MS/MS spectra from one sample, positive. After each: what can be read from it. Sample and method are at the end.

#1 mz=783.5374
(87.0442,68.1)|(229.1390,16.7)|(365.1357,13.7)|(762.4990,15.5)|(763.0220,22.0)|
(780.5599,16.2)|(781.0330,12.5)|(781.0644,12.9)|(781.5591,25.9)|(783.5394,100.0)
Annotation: Fragments with one fitting formula: 87.0442 C4H7O2+. Formula: undetermined. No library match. Elutes at 532 s.

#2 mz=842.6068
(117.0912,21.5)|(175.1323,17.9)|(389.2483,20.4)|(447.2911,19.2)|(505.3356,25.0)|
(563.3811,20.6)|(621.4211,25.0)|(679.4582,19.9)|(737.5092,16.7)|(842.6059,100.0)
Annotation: Fragments with one fitting formula: 117.0912 C6H13O2+. Formula: undetermined. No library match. Elutes at 536 s.

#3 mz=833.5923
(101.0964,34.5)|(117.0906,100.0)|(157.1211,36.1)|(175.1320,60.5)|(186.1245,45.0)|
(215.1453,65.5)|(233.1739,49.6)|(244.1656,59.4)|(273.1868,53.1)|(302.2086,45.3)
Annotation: Fragments with one fitting formula: 117.0906 C6H13O2+, 101.0964 C6H13O+. Formula: undetermined. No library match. Elutes at 537 s.

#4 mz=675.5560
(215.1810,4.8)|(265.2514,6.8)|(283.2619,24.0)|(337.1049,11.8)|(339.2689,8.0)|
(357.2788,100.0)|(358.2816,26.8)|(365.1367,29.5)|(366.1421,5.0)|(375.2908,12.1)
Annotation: Ion C42H75O6+, likely [M+H]+ of C42H74O6; structure open. Likely class: Steroids and steroid derivatives. Elutes at 534 s.
Candidates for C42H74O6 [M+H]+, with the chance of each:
  CCCCCCC(O)CCCCCCCCCCC(=O)OC1CCC2(C)C(CCC3C2CC(O)C2(C)C(C(C)CCC(=O)O)CCC32)C1 (in silico) (0.08)
  CCCCCCC(O)CCCCCCCCCCC(=O)OC1CCC2(C)C(C1)CC(O)C1C2CCC2(C)C(C(C)CCC(=O)O)CCC12 (in silico) (0.06)
  other (0.86)
Assigned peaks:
  m/z 357.2788 C24H37O2+
  m/z 339.2689 C24H35O+
  m/z 283.2619 C18H35O2+
  m/z 265.2514 C18H33O+

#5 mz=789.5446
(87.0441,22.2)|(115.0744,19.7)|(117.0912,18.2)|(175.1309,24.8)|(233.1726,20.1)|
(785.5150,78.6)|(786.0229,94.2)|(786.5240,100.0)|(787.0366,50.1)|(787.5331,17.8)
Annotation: Fragments with one fitting formula: 117.0912 C6H13O2+, 87.0441 C4H7O2+. Formula: undetermined. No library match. Elutes at 531 s.

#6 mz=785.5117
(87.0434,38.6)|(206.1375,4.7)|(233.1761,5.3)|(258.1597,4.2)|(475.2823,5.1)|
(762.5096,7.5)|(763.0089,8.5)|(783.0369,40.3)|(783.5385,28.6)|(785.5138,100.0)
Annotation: Fragments with one fitting formula: 87.0434 C4H7O2+. Formula: undetermined. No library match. Elutes at 532 s.

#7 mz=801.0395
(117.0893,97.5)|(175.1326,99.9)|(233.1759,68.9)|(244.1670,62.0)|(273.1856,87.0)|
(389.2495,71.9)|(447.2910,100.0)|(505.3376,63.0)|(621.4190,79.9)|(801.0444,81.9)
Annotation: Formula: undetermined. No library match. Elutes at 529 s.

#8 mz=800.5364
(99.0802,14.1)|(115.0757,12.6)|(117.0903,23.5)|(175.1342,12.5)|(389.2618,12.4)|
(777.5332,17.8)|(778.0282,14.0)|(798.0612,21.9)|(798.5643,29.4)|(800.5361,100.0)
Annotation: Fragments with one fitting formula: 115.0757 C6H11O2+, 99.0802 C6H11O+. Formula: undetermined. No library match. Elutes at 533 s.

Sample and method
Organism: Homo sapiens
MS platform: maXis
Study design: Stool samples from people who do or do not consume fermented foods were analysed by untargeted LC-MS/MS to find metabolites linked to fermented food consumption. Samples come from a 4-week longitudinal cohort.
Material: feces
Study: Danone fermentation study
Keywords: fecal, fermentation, fermented foods
MassIVE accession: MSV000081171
